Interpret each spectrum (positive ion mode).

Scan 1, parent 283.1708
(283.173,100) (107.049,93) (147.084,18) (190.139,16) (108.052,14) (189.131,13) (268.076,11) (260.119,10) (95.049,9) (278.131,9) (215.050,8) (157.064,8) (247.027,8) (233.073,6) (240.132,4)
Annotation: Candidate ion formulas, none certain: C16H27O2S+ (49% of fragment height); C19H23O2+ (31% of fragment height). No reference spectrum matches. RT 268 s.

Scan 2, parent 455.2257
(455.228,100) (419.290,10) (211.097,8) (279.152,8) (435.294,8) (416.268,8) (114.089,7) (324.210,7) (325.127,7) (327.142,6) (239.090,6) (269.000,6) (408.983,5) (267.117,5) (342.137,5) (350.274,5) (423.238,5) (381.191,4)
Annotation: Best ion formula, uncertain: C21H36NaO9+. Another ion of the same compound would help confirm this. RT 264 s.

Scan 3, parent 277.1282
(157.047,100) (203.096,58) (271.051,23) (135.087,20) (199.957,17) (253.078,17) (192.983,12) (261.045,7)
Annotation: Tentatively Triethyl citrate, CCOC(=O)CC(O)(CC(=O)OCC)C(=O)OCC (C12H20O7, [M+H]+). Much of the strong signal is not assigned to this ion. RT 233 s.

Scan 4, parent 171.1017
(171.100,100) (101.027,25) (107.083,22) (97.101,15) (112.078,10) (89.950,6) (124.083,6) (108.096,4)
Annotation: Precursor loses C2H2O3 to 97.101. By mass alone: 97.101 C7H13+. Formula: undetermined. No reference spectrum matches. RT 249 s.

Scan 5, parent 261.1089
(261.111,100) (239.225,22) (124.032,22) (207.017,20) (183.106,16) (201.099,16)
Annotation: Best ion formula, uncertain: C13H18NaO4+. This scan alone may not settle the call. RT 248 s.

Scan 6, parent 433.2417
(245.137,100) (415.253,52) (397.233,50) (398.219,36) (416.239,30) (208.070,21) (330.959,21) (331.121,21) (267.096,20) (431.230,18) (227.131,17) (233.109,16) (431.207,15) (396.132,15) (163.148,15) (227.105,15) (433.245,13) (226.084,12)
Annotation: Best ion formula, uncertain: C21H37O9+. This scan alone may not settle the call. Much of the strong signal is not assigned to this ion. RT 264 s.

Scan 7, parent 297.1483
(107.048,100)[C7H7O+] (133.063,22) (258.247,17) (135.078,16) (257.246,16) (192.116,10) (297.151,9)[C19H21O3+ precursor] (161.098,8) (272.118,8) (243.052,7) (266.946,7) (278.181,4)
Annotation: Ion C19H21O3+, likely [M+H]+ of C19H20O3; structure open. RT 271 s.
Structure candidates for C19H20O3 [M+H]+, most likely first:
  Platyphyllenone, O=C(C=CCCc1ccc(O)cc1)CCc1ccc(O)cc1, p=28%
  other, p=72%

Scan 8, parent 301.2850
(240.232,100)[C15H30NO+] (301.285,81)[C17H37N2O2+ precursor] (241.236,15) (183.175,2) (242.239,2)
Annotation: Likely lauramidopropyl dimethylamine oxide, CCCCCCCCCCCC(=O)NCCC[N+](C)(C)[O-] or a close isomer (C17H36N2O2, [M+H]+). RT 286 s.
Structure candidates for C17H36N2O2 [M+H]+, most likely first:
  lauramidopropyl dimethylamine oxide, CCCCCCCCCCCC(=O)NCCC[N+](C)(C)[O-], p=76%
  other, p=24%

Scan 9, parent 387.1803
(105.069,100)[C8H9+] (121.065,14)[C8H9O+] (387.181,12)[C22H27O6+ precursor] (106.072,7) (267.122,6)[C14H19O5+] (129.053,3) (111.044,3) (119.044,2) (122.072,2) (93.069,2) (147.064,2) (369.173,1) (85.029,1) (268.127,1) (95.050,1) (203.103,1) (264.094,1)
Annotation: Tentatively Cc1ccc(C2OC3COC(c4ccc(C)cc4)OC3C(C(O)CO)O2)cc1 (C22H26O6, [M+H]+). RT 289 s.
Structure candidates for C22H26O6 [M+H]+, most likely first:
  Cc1ccc(C2OC3COC(c4ccc(C)cc4)OC3C(C(O)CO)O2)cc1, p=50%
  Cc1ccc(C2OCC(C3OC(c4ccc(C)cc4)OC3C(O)CO)O2)cc1, p=5%
  Cc1ccc(C2OCC(C(O)C(O)C3COC(c4ccc(C)cc4)O3)O2)cc1, p=4%
  other, p=41%

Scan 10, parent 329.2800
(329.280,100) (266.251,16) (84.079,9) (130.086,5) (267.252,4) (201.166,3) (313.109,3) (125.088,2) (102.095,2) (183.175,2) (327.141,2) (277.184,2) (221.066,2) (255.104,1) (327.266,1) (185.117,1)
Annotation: Ion formula C18H37N2O3+; adduct and structure open. RT 281 s.

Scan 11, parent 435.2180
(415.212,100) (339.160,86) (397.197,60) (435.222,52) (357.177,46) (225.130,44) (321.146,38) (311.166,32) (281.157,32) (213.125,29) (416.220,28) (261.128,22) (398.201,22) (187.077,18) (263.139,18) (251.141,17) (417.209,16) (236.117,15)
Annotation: Precursor loses H2O to 417.209, HF to 415.212. Formula: undetermined. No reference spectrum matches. RT 257 s.

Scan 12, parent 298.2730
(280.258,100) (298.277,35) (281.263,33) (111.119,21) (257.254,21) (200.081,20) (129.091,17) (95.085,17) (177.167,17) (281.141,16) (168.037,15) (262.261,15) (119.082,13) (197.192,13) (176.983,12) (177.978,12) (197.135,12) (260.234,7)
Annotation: Ion formula C18H36NO2+; adduct and structure open. Much of the strong signal is not assigned to this ion. RT 294 s.

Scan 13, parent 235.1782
(235.180,100)[C14H23N2O+ precursor] (86.095,20)[C5H12N+] (150.135,3) (87.099,3) (174.108,2) (207.013,2) (219.120,2) (210.954,2)
Annotation: Ion C14H23N2O+, likely [M+H]+ of C14H22N2O; structure open. This scan alone may not settle the call. RT 230 s.

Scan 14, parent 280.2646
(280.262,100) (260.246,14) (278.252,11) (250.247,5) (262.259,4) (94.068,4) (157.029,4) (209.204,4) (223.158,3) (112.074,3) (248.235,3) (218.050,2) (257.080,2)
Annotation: Best ion formula, uncertain: C18H34NO+. This scan alone may not settle the call. RT 294 s.

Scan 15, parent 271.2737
(271.276,100)[C16H35N2O+ precursor] (240.234,90)[C15H30NO+] (254.252,8) (241.239,7) (183.177,5) (176.952,5) (252.197,4) (195.991,3) (230.979,2) (249.121,1)
Annotation: Tentatively putrescine-C12:0, CCCCCCCCCCCC(=O)NCCCCN or a related isomer (C16H34N2O, [M+H]+). This scan alone may not settle the call. RT 281 s.

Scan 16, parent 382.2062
(203.092,100)[C9H15O5+] (157.050,82)[C7H9O4+] (117.090,62) (365.179,62)[C16H29O9+] (291.144,54)[C13H23O7+] (159.056,30) (365.048,25) (366.185,23) (231.095,22) (365.128,21) (307.155,16) (235.116,16)[C10H19O6+] (204.089,15) (319.150,14) (255.127,14) (292.152,14) (205.128,13) (362.102,12)
Annotation: Ion C16H32NO9+, likely [M+NH4]+ of C16H28O9; structure open. This scan alone may not settle the call. RT 242 s.

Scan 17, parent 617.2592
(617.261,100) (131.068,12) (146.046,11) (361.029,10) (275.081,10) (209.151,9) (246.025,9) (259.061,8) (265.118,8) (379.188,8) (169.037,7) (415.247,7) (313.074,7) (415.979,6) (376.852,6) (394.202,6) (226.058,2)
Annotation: Best ion formula, uncertain: C30H42NaO12+. This scan alone may not settle the call. RT 225 s.

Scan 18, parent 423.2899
(240.231,100)[C15H30NO+] (423.290,57)[C20H43N2O5S+ precursor] (241.233,15) (90.069,3) (407.266,2) (338.858,2) (338.223,2) (421.305,2) (242.238,2) (325.033,2) (183.172,2) (419.980,2) (421.257,1) (305.004,1) (392.156,1) (361.251,1) (331.207,1) (359.125,1)
Annotation: Likely CCCCCCCCCCCC(=O)NCCC[N+](C)(C)CC(O)CS(=O)(=O)[O-] or a close isomer (C20H42N2O5S, [M+H]+). Class: Fatty Acyls. This scan alone may not settle the call. RT 280 s.
Structure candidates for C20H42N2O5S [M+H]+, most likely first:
  CCCCCCCCCCCC(=O)NCCC[N+](C)(C)CC(O)CS(=O)(=O)[O-], p=76%
  other, p=24%

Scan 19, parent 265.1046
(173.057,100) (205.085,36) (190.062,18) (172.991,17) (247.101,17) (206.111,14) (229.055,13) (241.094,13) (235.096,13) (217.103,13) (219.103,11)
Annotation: Ion formula C14H17O5+; adduct and structure open. This scan alone may not settle the call. Much of the strong signal is not assigned to this ion. RT 227 s.

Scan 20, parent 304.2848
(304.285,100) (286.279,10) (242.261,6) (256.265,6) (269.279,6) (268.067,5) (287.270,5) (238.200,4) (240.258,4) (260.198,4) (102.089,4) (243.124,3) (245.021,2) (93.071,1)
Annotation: Best ion formula, uncertain: C17H38NO3+. This scan alone may not settle the call. RT 303 s.

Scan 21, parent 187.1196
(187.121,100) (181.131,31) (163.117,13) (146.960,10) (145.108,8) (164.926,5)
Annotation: Best ion formula, uncertain: C10H16N2Na+. Another ion of the same compound would help confirm this. RT 259 s.

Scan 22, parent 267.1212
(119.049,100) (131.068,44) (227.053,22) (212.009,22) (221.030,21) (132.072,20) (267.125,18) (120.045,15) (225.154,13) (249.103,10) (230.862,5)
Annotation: Ion formula C14H19O5+; adduct and structure open. This scan alone may not settle the call. Much of the strong signal is not assigned to this ion. RT 305 s.

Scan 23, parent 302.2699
(266.247,100)[C17H32NO+] (267.250,21) (236.237,18)[C16H30N+] (302.266,17)[C17H36NO3+ precursor] (284.261,14) (254.245,7) (95.078,6) (285.260,6) (137.134,6)[C10H17+] (154.080,6) (183.177,6) (83.087,6)[C6H11+] (182.197,5) (248.234,5) (266.292,4) (267.163,4) (259.114,4) (194.065,4)
Annotation: Ion C17H36NO3+, likely [M+H]+ of C17H35NO3; structure open. This scan alone may not settle the call. RT 279 s.

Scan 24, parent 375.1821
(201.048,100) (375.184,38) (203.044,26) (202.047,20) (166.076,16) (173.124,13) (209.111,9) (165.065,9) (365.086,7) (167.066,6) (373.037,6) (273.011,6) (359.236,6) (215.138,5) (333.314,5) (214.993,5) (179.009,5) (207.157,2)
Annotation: Ion formula C21H28ClN2O2+; adduct and structure open. This scan alone may not settle the call. RT 247 s.

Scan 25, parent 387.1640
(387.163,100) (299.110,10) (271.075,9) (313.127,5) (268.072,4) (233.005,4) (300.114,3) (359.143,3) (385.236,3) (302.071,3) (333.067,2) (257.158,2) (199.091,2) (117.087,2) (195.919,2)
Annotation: Ion formula C16H28NaO9+; adduct and structure open. This scan alone may not settle the call. RT 243 s.

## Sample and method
Sample origin: Homo sapiens
Acquired on: maXis
Preparation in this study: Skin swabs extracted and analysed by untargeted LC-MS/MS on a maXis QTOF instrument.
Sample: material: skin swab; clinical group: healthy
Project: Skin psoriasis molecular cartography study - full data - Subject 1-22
Keywords: Skin, Psoriasis
Accession: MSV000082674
